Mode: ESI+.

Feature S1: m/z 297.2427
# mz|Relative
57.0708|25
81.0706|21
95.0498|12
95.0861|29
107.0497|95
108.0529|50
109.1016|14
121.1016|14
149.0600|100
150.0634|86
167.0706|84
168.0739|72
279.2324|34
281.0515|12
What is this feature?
Likely formula C18H32O3 ([M+H]+, ion C18H33O3+). Retention 984 s.

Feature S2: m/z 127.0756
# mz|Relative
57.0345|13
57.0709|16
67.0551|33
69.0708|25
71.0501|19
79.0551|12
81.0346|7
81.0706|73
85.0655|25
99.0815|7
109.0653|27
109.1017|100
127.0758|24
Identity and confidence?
Likely formula C7H10O2 ([M+H]+, ion C7H11O2+). Retention 986 s.
Fragment ions: 57.0345 = C3H5O+ loss of C4H6O; 57.0709 = C4H9+ loss of C3H2O2; 67.0551 = C5H7+ loss of C2H4O2; 69.0708 = C5H9+ loss of C2H2O2; 71.0501 = C4H7O+ loss of C3H4O; 79.0551 = C6H7+ loss of CH4O2; 81.0346 = C5H5O+ loss of C2H6O; 81.0706 = C6H9+ loss of CH2O2; 85.0655 = C5H9O+ loss of C2H2O; 99.0815 = C6H11O+ loss of CO; 109.0653 = C7H9O+ loss of H2O; 127.0758 = C7H11O2+ precursor

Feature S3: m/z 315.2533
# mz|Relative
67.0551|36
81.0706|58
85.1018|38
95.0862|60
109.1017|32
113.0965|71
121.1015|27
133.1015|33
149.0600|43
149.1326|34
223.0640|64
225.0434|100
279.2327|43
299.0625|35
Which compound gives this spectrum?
Likely formula C18H34O4 ([M+H]+, ion C18H35O4+). Retention 984 s.
Fragment ions: 67.0551 = C5H7+; 81.0706 = C6H9+; 85.1018 = C6H13+; 95.0862 = C7H11+; 109.1017 = C8H13+; 113.0965 = C7H13O+; 121.1015 = C9H13+ loss of C9H22O4; 133.1015 = C10H13+ loss of C8H22O4; 149.1326 = C11H17+ loss of C7H18O4; 279.2327 = C18H31O2+ loss of 2 H2O

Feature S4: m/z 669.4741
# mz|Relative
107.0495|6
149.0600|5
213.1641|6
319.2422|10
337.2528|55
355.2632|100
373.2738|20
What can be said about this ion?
Candidate ion formulas, none certain: C41H65O7+ (score 0.68, explains 94%). If right, neutral C41H64O7, [M+H]+. Under C41H65O7+: fragments: 373.2738 C24H37O3+, 355.2632 C24H35O2+, 337.2528 C24H33O+, 319.2422 C24H31+, 213.1641 C16H21+, 149.0600 C9H9O2+, 107.0495 C7H7O+. Retention 984 s.

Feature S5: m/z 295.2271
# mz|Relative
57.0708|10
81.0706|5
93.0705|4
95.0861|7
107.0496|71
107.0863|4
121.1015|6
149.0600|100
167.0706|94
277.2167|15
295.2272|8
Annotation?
Likely formula C18H30O3 ([M+H]+, ion C18H31O3+). Retention 985 s.
Fragment ions: 57.0708 = C4H9+; 81.0706 = C6H9+; 93.0705 = C7H9+; 95.0861 = C7H11+; 107.0496 = C7H7O+ loss of C11H24O2; 107.0863 = C8H11+ loss of C10H20O3; 121.1015 = C9H13+ loss of C9H18O3; 149.0600 = C9H9O2+ loss of C9H22O; 167.0706 = C9H11O3+ loss of C9H20; 277.2167 = C18H29O2+ loss of H2O; 295.2272 = C18H31O3+ precursor

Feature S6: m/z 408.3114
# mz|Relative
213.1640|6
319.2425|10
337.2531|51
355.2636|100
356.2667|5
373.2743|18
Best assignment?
Likely 7alpha-hydroxy-3-oxo-5beta-cholan-24-oate, CC(CCC(=O)O)C1CCC2C3C(O)CC4CC(=O)CCC4(C)C3CCC12C or a close isomer (C24H38O4, [M+NH4]+). Class: Steroids and steroid derivatives. Retention 983 s.
Chance of each structure for C24H38O4 [M+NH4]+: 12alpha-hydroxy-3-oxo-5beta-cholan-24-oate, CC(CCC(=O)O)C1CCC2C3CCC4CC(=O)CCC4(C)C3CC(O)C12C: 28%; 7alpha-hydroxy-3-oxo-5beta-cholan-24-oate, CC(CCC(=O)O)C1CCC2C3C(O)CC4CC(=O)CCC4(C)C3CCC12C: 21%; CC(CCC(=O)O)C1CCC2C3CC(=O)C4CC(O)CCC4(C)C3CCC12C: 3%; not listed: 48%
Fragment ions: 213.1640 = C16H21+ loss of C8H21NO4; 319.2425 = C24H31+ loss of H11NO4; 337.2531 = C24H33O+ loss of H9NO3; 355.2636 = C24H35O2+ loss of 2 H2O + NH3; 373.2743 = C24H37O3+ loss of H2O + NH3

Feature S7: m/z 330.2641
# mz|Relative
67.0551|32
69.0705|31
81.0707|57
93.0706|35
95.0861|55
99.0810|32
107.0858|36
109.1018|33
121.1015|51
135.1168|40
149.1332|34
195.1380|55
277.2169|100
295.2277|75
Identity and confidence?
Tentatively CCCCCC1OC1CC1OC1CCCCCCCC(=O)O or a related isomer (C18H32O4, [M+NH4]+). Retention 986 s.
Chance of each structure for C18H32O4 [M+NH4]+: CCCCCC1OC1CC1OC1CCCCCCCC(=O)O: 34%; not listed: 66%
Fragment ions: 67.0551 = C5H7+; 69.0705 = C5H9+; 81.0707 = C6H9+; 93.0706 = C7H9+; 95.0861 = C7H11+; 99.0810 = C6H11O+; 107.0858 = C8H11+; 109.1018 = C8H13+; 121.1015 = C9H13+; 135.1168 = C10H15+ loss of C8H21NO4; 149.1332 = C11H17+ loss of C7H19NO4; 277.2169 = C18H29O2+ loss of 2 H2O + NH3; 295.2277 = C18H31O3+ loss of H2O + NH3

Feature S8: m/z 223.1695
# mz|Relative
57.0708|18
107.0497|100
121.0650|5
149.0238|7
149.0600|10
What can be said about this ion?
Likely formula C14H22O2 ([M+H]+, ion C14H23O2+). Retention 983 s.
Fragment ions: 57.0708 = C4H9+ loss of C10H14O2; 107.0497 = C7H7O+ loss of C7H16O; 121.0650 = C8H9O+ loss of C6H14O

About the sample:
Organism or sample type: Mus musculus
Instrument: Q-Exactive
Study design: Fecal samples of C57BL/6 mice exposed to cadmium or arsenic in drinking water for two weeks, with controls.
Sample metadata: method: nanoLC Q-Exactive positive DDA; strain: C57BL/6; medium: drinking water; material: feces; time: 2 weeks exposure
Dataset: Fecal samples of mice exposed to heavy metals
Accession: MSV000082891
